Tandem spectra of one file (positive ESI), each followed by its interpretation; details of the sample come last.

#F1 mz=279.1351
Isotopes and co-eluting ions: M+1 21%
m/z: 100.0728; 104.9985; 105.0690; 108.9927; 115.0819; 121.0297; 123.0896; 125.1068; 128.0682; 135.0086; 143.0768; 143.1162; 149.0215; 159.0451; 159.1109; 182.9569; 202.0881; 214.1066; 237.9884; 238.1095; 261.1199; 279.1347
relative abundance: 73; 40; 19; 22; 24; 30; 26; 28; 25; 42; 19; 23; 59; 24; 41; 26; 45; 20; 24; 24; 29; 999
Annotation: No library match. No formula scored well. Fragments with one fitting formula: 159.1109 C7H15N2O2+, 143.1162 C7H15N2O+, 105.0690 C8H9+. Retention 8.5 min. Collision energy 20.

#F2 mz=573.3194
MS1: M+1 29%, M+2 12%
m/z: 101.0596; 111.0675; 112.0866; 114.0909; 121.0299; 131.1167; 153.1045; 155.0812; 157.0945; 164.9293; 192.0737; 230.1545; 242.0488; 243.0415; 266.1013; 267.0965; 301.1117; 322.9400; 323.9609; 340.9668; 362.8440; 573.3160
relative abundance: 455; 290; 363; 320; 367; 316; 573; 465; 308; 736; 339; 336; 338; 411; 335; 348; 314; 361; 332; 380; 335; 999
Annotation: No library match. No formula scored well. Fragments with one fitting formula: 131.1167 C6H15N2O+. Retention 8.6 min. Collision energy 43.4.

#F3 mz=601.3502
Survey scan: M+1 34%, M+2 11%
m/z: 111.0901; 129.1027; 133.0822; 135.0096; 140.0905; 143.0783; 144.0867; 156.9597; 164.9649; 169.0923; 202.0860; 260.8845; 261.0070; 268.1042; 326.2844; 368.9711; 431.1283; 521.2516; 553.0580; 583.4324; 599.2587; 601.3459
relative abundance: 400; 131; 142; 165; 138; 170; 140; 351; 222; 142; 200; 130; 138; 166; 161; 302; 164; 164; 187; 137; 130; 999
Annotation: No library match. No formula scored well. Fragments with one fitting formula: 111.0901 C6H11N2+. Retention 8.6 min. Collision energy 46.

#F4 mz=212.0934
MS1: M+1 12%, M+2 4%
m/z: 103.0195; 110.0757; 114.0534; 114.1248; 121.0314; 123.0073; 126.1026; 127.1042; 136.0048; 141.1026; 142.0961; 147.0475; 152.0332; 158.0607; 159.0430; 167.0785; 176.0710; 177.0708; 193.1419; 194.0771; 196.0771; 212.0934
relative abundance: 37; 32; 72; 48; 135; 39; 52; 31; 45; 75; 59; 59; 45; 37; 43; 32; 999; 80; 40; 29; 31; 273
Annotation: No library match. No formula scored well. Mass differences fit 2 H2O to 176.0710, C3H9NO2 to 121.0314. Retention 8.7 min. Collision energy 14.5.

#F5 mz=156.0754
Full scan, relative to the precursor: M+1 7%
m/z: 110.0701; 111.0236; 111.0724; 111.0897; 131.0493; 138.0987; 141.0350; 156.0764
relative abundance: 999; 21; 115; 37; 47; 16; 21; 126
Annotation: Likely histidine, NC(Cc1c[nH]cn1)C(=O)O (C6H9N3O2, [M+H]+). Retention 8.7 min. Collision energy 10.
Candidates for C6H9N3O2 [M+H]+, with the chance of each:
- histidine, NC(Cc1c[nH]cn1)C(=O)O 0.76
- 2-(2-amino-1H-imidazol-5-yl)propanoic acid, CC(C(=O)O)c1cnc(N)[nH]1 0.04
- other 0.20

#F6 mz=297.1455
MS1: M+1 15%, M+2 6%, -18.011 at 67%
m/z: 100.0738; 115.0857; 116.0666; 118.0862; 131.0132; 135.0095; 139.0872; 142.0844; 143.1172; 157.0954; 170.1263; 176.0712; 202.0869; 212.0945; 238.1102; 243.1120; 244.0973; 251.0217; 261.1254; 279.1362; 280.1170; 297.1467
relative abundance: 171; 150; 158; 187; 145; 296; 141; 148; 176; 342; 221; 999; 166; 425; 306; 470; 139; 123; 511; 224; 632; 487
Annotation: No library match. No formula scored well. Fragments with one fitting formula: 115.0857 C5H11N2O+. Retention 8.7 min. Collision energy 21.

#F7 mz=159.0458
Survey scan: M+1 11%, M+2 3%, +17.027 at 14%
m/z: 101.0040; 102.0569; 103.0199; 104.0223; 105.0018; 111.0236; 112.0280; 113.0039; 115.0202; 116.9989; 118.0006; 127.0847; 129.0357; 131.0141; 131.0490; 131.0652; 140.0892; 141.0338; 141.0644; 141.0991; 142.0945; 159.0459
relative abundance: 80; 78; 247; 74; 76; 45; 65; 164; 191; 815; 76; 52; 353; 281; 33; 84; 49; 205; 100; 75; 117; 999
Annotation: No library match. No formula scored well. Mass differences fit H2O to 141.0338, C2H4 to 131.0141, CH2O to 129.0357, C3H6 to 116.9989. Retention 8.7 min. Collision energy 10.

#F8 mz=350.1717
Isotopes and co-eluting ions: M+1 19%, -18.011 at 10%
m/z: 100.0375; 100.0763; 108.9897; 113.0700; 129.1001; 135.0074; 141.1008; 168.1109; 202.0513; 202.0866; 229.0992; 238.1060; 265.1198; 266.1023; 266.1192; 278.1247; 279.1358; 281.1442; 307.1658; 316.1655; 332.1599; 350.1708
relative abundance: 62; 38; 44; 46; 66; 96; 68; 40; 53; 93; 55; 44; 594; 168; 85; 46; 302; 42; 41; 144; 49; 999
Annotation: Likely iron adduct ion: FeC15H34O5+. Retention 8.7 min. Collision energy 26.

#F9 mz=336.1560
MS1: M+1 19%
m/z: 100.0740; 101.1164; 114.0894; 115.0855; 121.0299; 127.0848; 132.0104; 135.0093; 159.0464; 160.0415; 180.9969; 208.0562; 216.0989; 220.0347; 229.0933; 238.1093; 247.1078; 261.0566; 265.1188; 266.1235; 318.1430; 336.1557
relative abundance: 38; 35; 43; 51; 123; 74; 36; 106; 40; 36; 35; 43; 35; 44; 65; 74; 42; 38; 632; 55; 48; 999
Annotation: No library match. Ranked ion formulas (unconfirmed): C13H26N3O5S+ 0.15. Fragments with one fitting formula: 115.0855 C5H11N2O+. Retention 8.7 min. Collision energy 24.

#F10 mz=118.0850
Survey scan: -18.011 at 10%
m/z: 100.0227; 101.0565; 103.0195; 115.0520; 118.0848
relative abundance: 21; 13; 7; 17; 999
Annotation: The ion is C5H12NO2+. A better scan would help confirm this. Retention 8.7 min. Collision energy 7.

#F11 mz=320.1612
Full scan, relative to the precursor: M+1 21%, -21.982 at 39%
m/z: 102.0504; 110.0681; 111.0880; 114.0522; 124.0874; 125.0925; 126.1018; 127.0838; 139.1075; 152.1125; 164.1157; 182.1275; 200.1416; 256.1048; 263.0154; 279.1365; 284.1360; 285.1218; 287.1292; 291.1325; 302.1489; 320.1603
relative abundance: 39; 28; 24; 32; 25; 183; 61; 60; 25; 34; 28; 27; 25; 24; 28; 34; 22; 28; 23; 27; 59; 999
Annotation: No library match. No formula scored well. Mass differences fit H2O to 302.1489. Fragments with one fitting formula: 126.1018 C6H12N3+. Retention 8.7 min. Collision energy 23.

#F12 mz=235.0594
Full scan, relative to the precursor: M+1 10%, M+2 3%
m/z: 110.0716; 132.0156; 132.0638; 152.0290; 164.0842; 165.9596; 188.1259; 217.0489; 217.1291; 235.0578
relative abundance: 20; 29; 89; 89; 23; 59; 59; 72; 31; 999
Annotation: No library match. No formula scored well. Mass differences fit H2O to 217.0489. Fragments with one fitting formula: 132.0638 C5H10NO3+. Retention 8.8 min. Collision energy 16.

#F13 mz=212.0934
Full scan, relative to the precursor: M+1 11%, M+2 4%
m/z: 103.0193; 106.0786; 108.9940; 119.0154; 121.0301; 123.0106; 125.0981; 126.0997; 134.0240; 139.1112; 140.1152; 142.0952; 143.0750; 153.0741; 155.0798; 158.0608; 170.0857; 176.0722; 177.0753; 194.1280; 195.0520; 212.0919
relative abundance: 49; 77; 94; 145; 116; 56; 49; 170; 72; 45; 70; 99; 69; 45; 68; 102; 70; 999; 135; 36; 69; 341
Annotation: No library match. Ranked ion formulas (unconfirmed): C7H18NO4S+ 0.44. Mass differences fit 2 H2O to 176.0722, 3 H2O to 158.0608, C3H9NO2 to 121.0301. Retention 8.8 min. Collision energy 14.5.

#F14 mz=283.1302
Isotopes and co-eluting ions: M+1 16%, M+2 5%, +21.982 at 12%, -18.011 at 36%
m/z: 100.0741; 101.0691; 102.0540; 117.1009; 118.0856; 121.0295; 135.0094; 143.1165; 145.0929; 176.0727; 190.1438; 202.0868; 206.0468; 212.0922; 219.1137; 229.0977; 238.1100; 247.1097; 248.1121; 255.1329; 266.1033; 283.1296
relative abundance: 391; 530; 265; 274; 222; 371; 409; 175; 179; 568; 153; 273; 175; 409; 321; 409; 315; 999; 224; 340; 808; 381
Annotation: Fragment formulas: 266.1033 C10H20NO5S+, 247.1097 C10H19N2O3S+. C10H23N2O5S+; most likely C10H22N2O5S as [M+H]+. No structure assigned. Retention 8.8 min. Collision energy 20.

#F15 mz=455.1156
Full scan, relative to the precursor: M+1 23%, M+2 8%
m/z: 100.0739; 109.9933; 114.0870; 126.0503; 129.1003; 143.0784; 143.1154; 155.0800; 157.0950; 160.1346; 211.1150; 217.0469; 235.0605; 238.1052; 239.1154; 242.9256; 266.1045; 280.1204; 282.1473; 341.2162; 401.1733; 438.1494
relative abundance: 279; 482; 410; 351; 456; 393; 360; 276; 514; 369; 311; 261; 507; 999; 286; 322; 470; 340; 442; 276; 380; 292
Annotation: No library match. No formula scored well. Fragments with one fitting formula: 155.0800 C7H11N2O2+. Retention 8.8 min. Collision energy 34.

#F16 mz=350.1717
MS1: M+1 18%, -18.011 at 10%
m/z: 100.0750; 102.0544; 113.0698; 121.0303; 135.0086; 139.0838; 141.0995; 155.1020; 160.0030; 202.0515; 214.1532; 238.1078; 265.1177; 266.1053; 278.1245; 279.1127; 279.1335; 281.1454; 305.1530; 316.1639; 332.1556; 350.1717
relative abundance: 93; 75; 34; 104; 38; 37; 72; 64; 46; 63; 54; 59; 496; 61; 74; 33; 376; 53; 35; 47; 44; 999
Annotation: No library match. No formula scored well. Fragments with one fitting formula: 113.0698 C5H9N2O+, 102.0544 C4H8NO2+, 100.0750 C5H10NO+. Retention 8.8 min. Collision energy 26.

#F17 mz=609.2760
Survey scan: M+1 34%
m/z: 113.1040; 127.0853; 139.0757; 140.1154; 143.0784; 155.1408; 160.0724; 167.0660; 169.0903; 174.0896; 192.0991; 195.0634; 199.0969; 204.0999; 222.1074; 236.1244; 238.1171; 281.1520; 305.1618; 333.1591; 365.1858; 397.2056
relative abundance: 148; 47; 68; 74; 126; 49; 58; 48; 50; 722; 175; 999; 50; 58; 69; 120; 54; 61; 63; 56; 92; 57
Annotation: Peaks explained: 195.0634 C10H11O4+, 174.0896 C11H12NO+. Likely Reserpine, COC(=O)C1C2CC3c4[nH]c5cc(OC)ccc5c4CCN3CC2CC(OC(=O)c2cc(OC)c(OC)c(OC)c2)C1OC (C33H40N2O9, [M+H]+). Retention 8.8 min. Collision energy 46.
Candidates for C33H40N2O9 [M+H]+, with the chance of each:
- Reserpine, COC(=O)C1C2CC3c4[nH]c5cc(OC)ccc5c4CCN3CC2CC(OC(=O)c2cc(OC)c(OC)c(OC)c2)C1OC 0.73
- Methoserpidine, COC(=O)C1C2CC3c4[nH]c5ccc(OC)cc5c4CCN3CC2CC(OC(=O)c2cc(OC)c(OC)c(OC)c2)C1OC 0.21
- other 0.06

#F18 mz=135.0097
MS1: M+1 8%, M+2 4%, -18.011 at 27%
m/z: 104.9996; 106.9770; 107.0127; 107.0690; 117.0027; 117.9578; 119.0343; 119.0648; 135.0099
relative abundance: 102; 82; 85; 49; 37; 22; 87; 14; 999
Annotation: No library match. No formula scored well. Mass differences fit CH2O to 104.9996. Retention 8.8 min. Collision energy 8.

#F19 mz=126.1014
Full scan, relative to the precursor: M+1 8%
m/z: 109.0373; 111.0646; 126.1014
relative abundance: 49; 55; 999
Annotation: The ion is C6H12N3+. A better scan would help confirm this. Retention 8.9 min. Collision energy 8.

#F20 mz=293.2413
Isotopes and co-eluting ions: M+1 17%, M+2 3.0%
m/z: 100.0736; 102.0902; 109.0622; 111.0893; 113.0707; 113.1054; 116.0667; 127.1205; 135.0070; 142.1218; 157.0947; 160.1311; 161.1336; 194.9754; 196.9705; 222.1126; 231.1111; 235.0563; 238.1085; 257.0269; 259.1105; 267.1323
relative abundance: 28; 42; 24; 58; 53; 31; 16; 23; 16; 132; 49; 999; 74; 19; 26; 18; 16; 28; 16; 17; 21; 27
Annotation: [M+H]+ of C14H32N2O4; best candidate, uncertain: Edetol, CC(O)CN(CCN(CC(C)O)CC(C)O)CC(C)O. The call may need more than this one scan. Retention 8.9 min. Collision energy 21.
Candidates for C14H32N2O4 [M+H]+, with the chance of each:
- Edetol, CC(O)CN(CCN(CC(C)O)CC(C)O)CC(C)O 0.62
- other 0.38

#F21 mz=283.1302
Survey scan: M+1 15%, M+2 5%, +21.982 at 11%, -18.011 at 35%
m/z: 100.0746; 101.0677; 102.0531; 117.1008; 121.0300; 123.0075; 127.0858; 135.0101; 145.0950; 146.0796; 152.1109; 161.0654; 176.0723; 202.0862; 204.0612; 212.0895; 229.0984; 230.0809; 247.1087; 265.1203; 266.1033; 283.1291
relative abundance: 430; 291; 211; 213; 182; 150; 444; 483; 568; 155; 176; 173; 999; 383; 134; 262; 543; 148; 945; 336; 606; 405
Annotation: Fragments: 266.1033 C10H20NO5S+, 247.1087 C10H19N2O3S+, 176.0723 C7H14NO2S+. C10H23N2O5S+; most likely C10H22N2O5S as [M+H]+. No structure assigned. Retention 8.9 min. Collision energy 20.

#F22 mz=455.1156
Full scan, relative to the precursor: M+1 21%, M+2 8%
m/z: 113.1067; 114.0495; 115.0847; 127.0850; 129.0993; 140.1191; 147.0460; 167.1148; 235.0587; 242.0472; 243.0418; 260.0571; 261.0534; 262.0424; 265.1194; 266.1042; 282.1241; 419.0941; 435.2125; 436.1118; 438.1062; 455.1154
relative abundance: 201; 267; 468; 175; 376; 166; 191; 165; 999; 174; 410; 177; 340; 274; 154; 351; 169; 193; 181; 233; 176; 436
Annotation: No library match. No formula scored well. Mass differences fit 2 H2O to 419.0941. Fragments with one fitting formula: 127.0850 C6H11N2O+, 113.1067 C6H13N2+. Retention 8.9 min. Collision energy 34.

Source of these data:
Organism: Homo sapiens
MS platform: Agilent 6550 QTOF
This injection: method: HILIC positive mode; material: follicular fluid; clinical group: unexplained infertility; sample source: Follicular fluid; fertility status: UI
Dataset: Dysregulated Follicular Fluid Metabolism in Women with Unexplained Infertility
